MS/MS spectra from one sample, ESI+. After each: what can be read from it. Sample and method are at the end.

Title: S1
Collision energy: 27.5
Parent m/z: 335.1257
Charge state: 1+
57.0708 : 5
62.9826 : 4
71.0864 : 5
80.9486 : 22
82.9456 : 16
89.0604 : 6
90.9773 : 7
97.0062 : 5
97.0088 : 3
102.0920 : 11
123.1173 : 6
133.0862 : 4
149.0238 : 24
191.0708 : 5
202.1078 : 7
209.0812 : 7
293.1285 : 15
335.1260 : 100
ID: Composition C19H20NaO4+; not identified further. Another ion of the same compound would help confirm this. RT 28.1 min.

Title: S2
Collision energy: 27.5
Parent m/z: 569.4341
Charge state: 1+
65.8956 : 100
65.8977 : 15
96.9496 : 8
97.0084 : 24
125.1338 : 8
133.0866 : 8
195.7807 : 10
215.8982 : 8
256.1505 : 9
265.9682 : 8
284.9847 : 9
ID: Composition C35H62KO3+; not identified further. Another ion of the same compound would help confirm this. Some main peaks are unassigned, so the spectrum may be mixed. RT 28.1 min.

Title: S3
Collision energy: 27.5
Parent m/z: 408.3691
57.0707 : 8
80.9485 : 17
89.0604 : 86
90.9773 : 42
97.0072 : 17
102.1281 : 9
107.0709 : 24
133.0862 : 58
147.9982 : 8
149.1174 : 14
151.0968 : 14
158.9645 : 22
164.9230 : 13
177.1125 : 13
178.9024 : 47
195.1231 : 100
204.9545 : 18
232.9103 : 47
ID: Best ion formula, uncertain: C22H50NO5+. RT 28.1 min.
Chance of each structure for C22H46O5 [M+NH4]+: 0.43 2-[2-[2-(2-tetradecoxyethoxy)ethoxy]ethoxy]ethanol, CCCCCCCCCCCCCCOCCOCCOCCOCCO; 0.57 not listed
Fragment ions: 57.0707 C4H9+; 107.0709 C4H11O3+; 149.1174 C7H17O3+; 151.0968 C6H15O4+; 195.1231 C8H19O5+

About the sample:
Organism: Homo sapiens
Mass spectrometer: Thermo Q Exactive Orbitrap
Extract: hexane phase
Method: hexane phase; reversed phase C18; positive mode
Material: Adipocyte spheroids
Treatment: adipogenic differentiation cocktail
Time: day 19
Strain: TERT-hWA
Dataset: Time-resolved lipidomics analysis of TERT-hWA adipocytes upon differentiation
